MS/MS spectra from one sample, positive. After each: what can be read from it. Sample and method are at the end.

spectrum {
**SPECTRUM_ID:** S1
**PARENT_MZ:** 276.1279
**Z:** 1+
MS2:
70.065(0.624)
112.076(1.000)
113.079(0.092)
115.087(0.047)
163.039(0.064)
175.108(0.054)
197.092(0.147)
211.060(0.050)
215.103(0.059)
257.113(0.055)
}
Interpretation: C11H19N2O6+; most likely C11H18N2O6 as [M+H]+. No structure assigned. The selected precursor is its M+1 isotope peak. Estimated probability 0.71. Retention 0.5 min.

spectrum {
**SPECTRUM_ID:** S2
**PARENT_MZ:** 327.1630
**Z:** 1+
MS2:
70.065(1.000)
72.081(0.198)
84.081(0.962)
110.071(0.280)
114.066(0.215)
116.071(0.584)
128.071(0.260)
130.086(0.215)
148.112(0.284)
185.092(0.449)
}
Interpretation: By mass alone: 148.112 C10H14N+, 116.071 C5H10NO2+, 84.081 C5H10N+, 72.081 C4H10N+, 70.065 C4H8N+. Commonly read as 84.081 (lysine or pipecolate immonium), 70.065 (proline immonium), though other structures fit. No confident formula. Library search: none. Retention 0.5 min.

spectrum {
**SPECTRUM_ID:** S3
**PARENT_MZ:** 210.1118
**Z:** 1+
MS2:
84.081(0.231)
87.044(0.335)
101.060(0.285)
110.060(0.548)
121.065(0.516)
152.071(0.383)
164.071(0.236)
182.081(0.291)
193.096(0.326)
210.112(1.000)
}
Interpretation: C11H16NO3+; most likely C11H15NO3 as [M+H]+. No structure assigned. Estimated probability 0.70. Retention 0.5 min.
Fragment ions: m/z 84.081 C5H10N+ | m/z 87.044 C4H7O2+ | m/z 101.060 C5H9O2+ | m/z 110.060 C6H8NO+ | m/z 121.065 C8H9O+ | m/z 152.071 C8H10NO2+ | m/z 164.071 C9H10NO2+ | m/z 182.081 C9H12NO3+ | m/z 210.112 C11H16NO3+ (precursor)

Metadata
Source: Mus musculus
MS platform: Q Exactive
Preparation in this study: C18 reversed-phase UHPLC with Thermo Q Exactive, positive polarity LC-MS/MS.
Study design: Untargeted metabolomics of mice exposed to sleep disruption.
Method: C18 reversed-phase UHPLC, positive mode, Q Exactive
Strain: C57BL/6N
Treatment: sleep disruption (group not specified)
Dataset: ONR MouseStudy
